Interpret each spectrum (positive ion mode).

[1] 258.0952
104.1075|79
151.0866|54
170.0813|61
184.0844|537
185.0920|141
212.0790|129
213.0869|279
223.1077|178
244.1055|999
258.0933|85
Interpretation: Ion formula C9H17NNaO6+; adduct and structure open. This ion alone may not settle the call. Some main peaks are unassigned, so the spectrum may be mixed. Observed at 1.1 min.

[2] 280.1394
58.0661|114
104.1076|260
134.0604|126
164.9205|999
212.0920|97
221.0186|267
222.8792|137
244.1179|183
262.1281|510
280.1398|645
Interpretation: Losses from the precursor: H2O to 262.1281, 2 H2O to 244.1179, C6H8O6 to 104.1076. Low-mass fragments fit 104.1076 C5H14NO+, 58.0661 C3H8N+. Often a marker: 104.1076 (choline); isomers are possible. Formula: undetermined. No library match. Observed at 1.1 min.

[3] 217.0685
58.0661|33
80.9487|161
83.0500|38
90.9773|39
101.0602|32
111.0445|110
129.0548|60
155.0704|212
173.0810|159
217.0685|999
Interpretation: Best ion formula, uncertain: C7H14NaO6+. A better scan would help confirm this. Observed at 1.0 min.

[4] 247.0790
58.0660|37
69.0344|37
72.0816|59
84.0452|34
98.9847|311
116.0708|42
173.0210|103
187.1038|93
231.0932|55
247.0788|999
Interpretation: Low-mass fragments fit 116.0708 C5H10NO2+, 84.0452 C4H6NO+, 72.0816 C4H10N+, 69.0344 C4H5O+, 58.0660 C3H8N+. Formula: undetermined. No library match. Observed at 1.1 min.

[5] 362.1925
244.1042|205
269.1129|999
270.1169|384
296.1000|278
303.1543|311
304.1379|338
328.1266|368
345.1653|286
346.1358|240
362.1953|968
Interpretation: Reads as calcium adduct ion (CaC15H34N2O3S+). Estimated probability 0.67. Observed at 1.1 min.

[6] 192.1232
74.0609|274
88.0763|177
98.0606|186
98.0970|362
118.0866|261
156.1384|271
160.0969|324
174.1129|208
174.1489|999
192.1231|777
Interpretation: Ion C8H18NO4+, likely [M+H]+ of C8H17NO4; structure open. Estimated probability 0.94. Observed at 1.1 min.
Peaks: 192.1231 precursor; 174.1129 C8H16NO3+; 160.0969 C7H14NO3+; 118.0866 C5H12NO2+; 98.0970 C6H12N+; 98.0606 C5H8NO+; 88.0763 C4H10NO+; 74.0609 C3H8NO+

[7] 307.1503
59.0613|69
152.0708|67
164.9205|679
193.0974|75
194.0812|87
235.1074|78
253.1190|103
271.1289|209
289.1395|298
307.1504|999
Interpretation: Ion C12H23N2O7+, likely [M+H]+ of C12H22N2O7; structure open. Estimated probability 0.96. Observed at 1.1 min.
Peaks: 307.1504 precursor; 289.1395 C12H21N2O6+; 271.1289 C12H19N2O5+; 253.1190 C12H17N2O4+; 194.0812 C10H12NO3+; 193.0974 C10H13N2O2+; 152.0708 C8H10NO2+; 59.0613 C2H7N2+

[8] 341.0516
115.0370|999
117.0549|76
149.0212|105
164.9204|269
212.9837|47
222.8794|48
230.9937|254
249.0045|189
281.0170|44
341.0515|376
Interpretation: Tentatively O=S(=O)(O)CC1OC(OCC(O)CO)C(O)C(O)C1O or a related isomer (C9H18O10S, [M+Na]+). Estimated probability 0.59. Observed at 1.1 min.
Peaks: 341.0515 precursor; 249.0045 C6H10NaO7S+; 117.0549 C5H9O3+; 115.0370 C3H8NaO3+
Chance of each structure for C9H18O10S [M+Na]+: 0.59 O=S(=O)(O)CC1OC(OCC(O)CO)C(O)C(O)C1O; 0.13 O=S(=O)(O)CC1OC(OC(CO)CO)C(O)C(O)C1O; 0.28 something else

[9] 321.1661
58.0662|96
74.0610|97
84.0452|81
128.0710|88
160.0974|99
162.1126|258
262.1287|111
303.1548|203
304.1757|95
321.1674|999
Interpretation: Ion C13H25N2O7+, likely [M+H]+ of C13H24N2O7; structure open. Estimated probability 0.84. Observed at 1.2 min.
Peaks: 321.1674 precursor; 262.1287 C11H20NO6+; 162.1126 C7H16NO3+; 160.0974 C7H14NO3+; 128.0710 C6H10NO2+; 84.0452 C4H6NO+; 74.0610 C3H8NO+; 58.0662 C3H8N+

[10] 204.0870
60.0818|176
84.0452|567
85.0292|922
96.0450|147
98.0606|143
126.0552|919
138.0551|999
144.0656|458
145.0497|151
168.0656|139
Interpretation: Tentatively N-acetylglucosamine, CC(=O)NC1C(O)OC(CO)C(O)C1O (C8H15NO6, [M+H-H2O]+). Class: Organooxygen compounds. Estimated probability 0.56. Observed at 1.1 min.
Peaks: 168.0656 C8H10NO3+; 145.0497 C6H9O4+; 144.0656 C6H10NO3+; 138.0551 C7H8NO2+; 126.0552 C6H8NO2+; 98.0606 C5H8NO+; 96.0450 C5H6NO+; 85.0292 C4H5O2+; 84.0452 C4H6NO+; 60.0818 C3H10N+
Chance of each structure: 0.56 N-acetylglucosamine, CC(=O)NC1C(O)OC(CO)C(O)C1O as [M+H-H2O]+; 0.09 N-Acetyl-glucopyranosylamine, CC(=O)NC1OC(CO)C(O)C(O)C1O as [M+H-H2O]+; 0.03 CC1=NC2C(O1)OC(CO)C(O)C2O as [M+H]+; 0.32 something else

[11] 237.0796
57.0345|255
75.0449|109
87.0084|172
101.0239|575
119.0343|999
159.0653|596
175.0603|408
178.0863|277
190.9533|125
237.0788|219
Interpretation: Low-mass fragments fit 101.0239 C4H5O3+, 87.0084 C3H3O3+, 75.0449 C3H7O2+, 57.0345 C3H5O+. Formula candidates: C9H17O5S+ (score 0.40, explains 67%). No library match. Observed at 1.2 min.

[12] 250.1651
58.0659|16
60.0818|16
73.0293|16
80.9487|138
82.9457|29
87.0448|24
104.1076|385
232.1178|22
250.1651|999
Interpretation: Best ion formula, uncertain: C11H24NO5+. Estimated probability 0.55. Observed at 1.0 min.
Peaks: 250.1651 precursor; 104.1076 C5H14NO+; 87.0448 C4H7O2+; 73.0293 C3H5O2+; 60.0818 C3H10N+; 58.0659 C3H8N+
Chance of each structure for C11H24NO5 [M]+: 0.13 CC1OC(OCC[N+](C)(C)C)C(O)C(O)C1O (in silico); 0.87 something else

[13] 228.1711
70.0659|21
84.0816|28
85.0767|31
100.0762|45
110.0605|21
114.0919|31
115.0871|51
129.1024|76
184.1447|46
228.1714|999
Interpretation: Best ion formula, uncertain: C11H22N3O2+. The call may need more than this one scan. Estimated probability 0.71. Observed at 1.2 min.
Peaks: 228.1714 precursor; 184.1447 C9H18N3O+; 129.1024 C6H13N2O+; 115.0871 C5H11N2O+; 114.0919 C6H12NO+; 110.0605 C6H8NO+; 100.0762 C5H10NO+; 85.0767 C4H9N2+; 84.0816 C5H10N+; 70.0659 C4H8N+

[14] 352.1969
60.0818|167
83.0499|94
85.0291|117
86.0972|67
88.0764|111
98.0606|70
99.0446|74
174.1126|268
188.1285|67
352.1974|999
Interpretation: Ion formula C15H30NO8+; adduct and structure open. A better scan would help confirm this. Estimated probability 0.91. Observed at 1.1 min.
Peaks: 352.1974 precursor; 188.1285 C9H18NO3+; 174.1126 C8H16NO3+; 99.0446 C5H7O2+; 98.0606 C5H8NO+; 88.0764 C4H10NO+; 86.0972 C5H12N+; 85.0291 C4H5O2+; 83.0499 C5H7O+; 60.0818 C3H10N+

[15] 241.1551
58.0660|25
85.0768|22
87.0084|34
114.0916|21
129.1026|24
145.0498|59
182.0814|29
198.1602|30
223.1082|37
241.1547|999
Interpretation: Best ion formula, uncertain: C12H21N2O3+. The call may need more than this one scan. Estimated probability 0.76. Observed at 1.2 min.
Peaks: 241.1547 precursor; 182.0814 C9H12NO3+; 129.1026 C6H13N2O+; 114.0916 C6H12NO+; 87.0084 C3H3O3+; 85.0768 C4H9N2+; 58.0660 C3H8N+

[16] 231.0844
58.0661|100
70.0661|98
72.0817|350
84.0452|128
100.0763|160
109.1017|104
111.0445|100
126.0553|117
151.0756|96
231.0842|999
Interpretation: Low-mass fragments fit 84.0452 C4H6NO+, 72.0817 C4H10N+, 70.0661 C4H8N+, 58.0661 C3H8N+. Often a marker: 84.0452 (glutamate or glutamine fragment), 70.0661 (proline immonium); isomers are possible. Formula: undetermined. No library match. Observed at 1.2 min.

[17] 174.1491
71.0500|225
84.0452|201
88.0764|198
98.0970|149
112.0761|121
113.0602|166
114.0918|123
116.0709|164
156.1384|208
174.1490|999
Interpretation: Best ion formula, uncertain: C9H20NO2+. A better scan would help confirm this. Estimated probability 0.81. Observed at 1.1 min.
Peaks: 174.1490 precursor; 156.1384 C9H18NO+; 116.0709 C5H10NO2+; 114.0918 C6H12NO+; 112.0761 C6H10NO+; 98.0970 C6H12N+; 88.0764 C4H10NO+; 84.0452 C4H6NO+; 71.0500 C4H7O+

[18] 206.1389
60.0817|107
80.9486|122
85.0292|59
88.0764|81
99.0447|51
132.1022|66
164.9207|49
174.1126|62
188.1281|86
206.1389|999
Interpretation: Ion formula C9H20NO4+; adduct and structure open. Estimated probability 1.00. Observed at 1.1 min.
Peaks: 206.1389 precursor; 188.1281 C9H18NO3+; 174.1126 C8H16NO3+; 132.1022 C6H14NO2+; 99.0447 C5H7O2+; 88.0764 C4H10NO+; 85.0292 C4H5O2+; 60.0817 C3H10N+
Chance of each structure for C9H19NO4 [M+H]+: 0.04 4-(dimethylamino)-2-methoxy-6-methyloxane-3,5-diol, COC1OC(C)C(O)C(N(C)C)C1O; 0.04 5-(dimethylamino)-2-methoxy-6-methyloxane-3,4-diol, COC1OC(C)C(N(C)C)C(O)C1O; 0.03 COC1C(O)OC(C)C(O)C1N(C)C (in silico); 0.89 something else

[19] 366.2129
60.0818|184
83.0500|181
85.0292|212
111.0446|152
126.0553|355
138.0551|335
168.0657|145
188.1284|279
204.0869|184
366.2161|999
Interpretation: Ion C16H32NO8+, likely [M+H]+ of C16H31NO8; structure open. Estimated probability 0.70. Observed at 1.2 min.
Peaks: 366.2161 precursor; 204.0869 C8H14NO5+; 188.1284 C9H18NO3+; 168.0657 C8H10NO3+; 138.0551 C7H8NO2+; 126.0553 C6H8NO2+; 111.0446 C6H7O2+; 85.0292 C4H5O2+; 83.0500 C5H7O+; 60.0818 C3H10N+

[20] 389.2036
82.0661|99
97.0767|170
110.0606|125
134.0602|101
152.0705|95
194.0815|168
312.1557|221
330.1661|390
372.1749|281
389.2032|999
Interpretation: Low-mass fragments fit 97.0767 C5H9N2+, 82.0661 C5H8N+. Formula: undetermined. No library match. Observed at 1.1 min.

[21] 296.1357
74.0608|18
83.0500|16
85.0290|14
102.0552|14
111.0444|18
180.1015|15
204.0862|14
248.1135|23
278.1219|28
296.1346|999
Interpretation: Ion C11H22NO8+, likely [M+H]+ of C11H21NO8; structure open. A better scan would help confirm this. Estimated probability 0.77. Observed at 1.2 min.
Peaks: 296.1346 precursor; 248.1135 C10H18NO6+; 111.0444 C6H7O2+; 102.0552 C4H8NO2+; 85.0290 C4H5O2+; 83.0500 C5H7O+; 74.0608 C3H8NO+

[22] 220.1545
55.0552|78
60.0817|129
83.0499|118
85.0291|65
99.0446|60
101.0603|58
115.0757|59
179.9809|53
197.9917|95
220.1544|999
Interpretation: Best ion formula, uncertain: C10H22NO4+. Estimated probability 0.89. Observed at 1.1 min.
Peaks: 220.1544 precursor; 115.0757 C6H11O2+; 101.0603 C5H9O2+; 99.0446 C5H7O2+; 85.0291 C4H5O2+; 83.0499 C5H7O+; 60.0817 C3H10N+; 55.0552 C4H7+

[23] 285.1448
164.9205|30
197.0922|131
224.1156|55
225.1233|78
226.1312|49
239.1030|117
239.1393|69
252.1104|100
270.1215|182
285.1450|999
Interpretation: [M+H]+ of C13H20N2O5, probably Palythene, CC=CNC1=C(OC)C(=NCC(=O)O)CC(O)(CO)C1. Estimated probability 0.75. Observed at 1.1 min.
Peaks: 285.1450 precursor; 270.1215 C12H18N2O5+•; 252.1104 C12H16N2O4+•; 239.1393 C12H19N2O3+; 239.1030 C11H15N2O4+; 226.1312 C11H18N2O3+•; 225.1233 C11H17N2O3+; 224.1156 C11H16N2O3+•; 197.0922 C9H13N2O3+
Chance of each structure for C13H20N2O5 [M+H]+: 0.75 Palythene, CC=CNC1=C(OC)C(=NCC(=O)O)CC(O)(CO)C1; 0.25 something else

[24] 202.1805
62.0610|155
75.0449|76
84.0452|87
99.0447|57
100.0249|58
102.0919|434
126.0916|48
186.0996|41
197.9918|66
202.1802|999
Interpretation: Tentatively 4-Hydroxy-1-(2-hydroxyethyl)-2,2,6,6-tetramethylpiperidine, CC1(C)CC(O)CC(C)(C)N1CCO or a related isomer (C11H23NO2, [M+H]+). A better scan would help confirm this. Estimated probability 0.57. Observed at 1.2 min.
Peaks: 202.1802 precursor; 102.0919 C5H12NO+; 99.0447 C5H7O2+; 84.0452 C4H6NO+; 75.0449 C3H7O2+; 62.0610 C2H8NO+
Chance of each structure for C11H23NO2 [M+H]+: 0.39 4-Hydroxy-1-(2-hydroxyethyl)-2,2,6,6-tetramethylpiperidine, CC1(C)CC(O)CC(C)(C)N1CCO; 0.61 something else

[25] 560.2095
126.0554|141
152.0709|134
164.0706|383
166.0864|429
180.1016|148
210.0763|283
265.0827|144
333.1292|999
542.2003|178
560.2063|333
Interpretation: Losses from the precursor: H2O to 542.2003. Formula: undetermined. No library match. Observed at 1.2 min.

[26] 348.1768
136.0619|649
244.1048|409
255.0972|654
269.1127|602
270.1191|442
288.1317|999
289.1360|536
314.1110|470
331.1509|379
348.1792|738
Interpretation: Ion C14H26N3O7+, likely [M+NH4]+ of C14H22N2O7; structure open. Observed at 1.3 min.

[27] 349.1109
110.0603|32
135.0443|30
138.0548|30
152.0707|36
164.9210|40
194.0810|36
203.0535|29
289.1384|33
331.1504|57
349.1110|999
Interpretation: Losses from the precursor: C6H10O4 to 203.0535. Formula: undetermined. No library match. Observed at 1.1 min.

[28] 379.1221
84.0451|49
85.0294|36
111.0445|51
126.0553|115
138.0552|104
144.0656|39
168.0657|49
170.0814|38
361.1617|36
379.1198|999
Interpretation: Low-mass fragments fit 144.0656 C6H10NO3+, 85.0294 C4H5O2+, 84.0451 C4H6NO+. Often a marker: 84.0451 (glutamate or glutamine fragment); isomers are possible. Formula: undetermined. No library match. Observed at 1.2 min.

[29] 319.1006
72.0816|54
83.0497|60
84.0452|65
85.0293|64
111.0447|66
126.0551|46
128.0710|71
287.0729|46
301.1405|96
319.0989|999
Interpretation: Low-mass fragments fit 85.0293 C4H5O2+, 84.0452 C4H6NO+, 72.0816 C4H10N+. Often a marker: 84.0452 (glutamate or glutamine fragment); isomers are possible. Formula: undetermined. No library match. Observed at 1.2 min.

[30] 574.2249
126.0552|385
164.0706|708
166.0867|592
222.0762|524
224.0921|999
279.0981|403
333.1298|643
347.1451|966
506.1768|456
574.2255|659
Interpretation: Formula candidates: C36H32NO6+ (score 0.72, explains 95%); C28H36N3O8S+ (score 0.19, explains 100%); C22H37N3NaO13+ (score 0.08, explains 96%). Under C36H32NO6+: fragment formulas: 506.1768 C35H24NO3+, 347.1451 C26H19O+, 333.1298 C25H17O+, 224.0921 C11H14NO4+, 222.0762 C11H12NO4+, 166.0867 C9H12NO2+, 164.0706 C9H10NO2+, 126.0552 C6H8NO2+. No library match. Observed at 1.2 min.

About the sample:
Source given for the study: environmental samples
Method: laboratory 12
Extract: PPL solid-phase extraction
Material: algae extract 45% in marine DOM
Title: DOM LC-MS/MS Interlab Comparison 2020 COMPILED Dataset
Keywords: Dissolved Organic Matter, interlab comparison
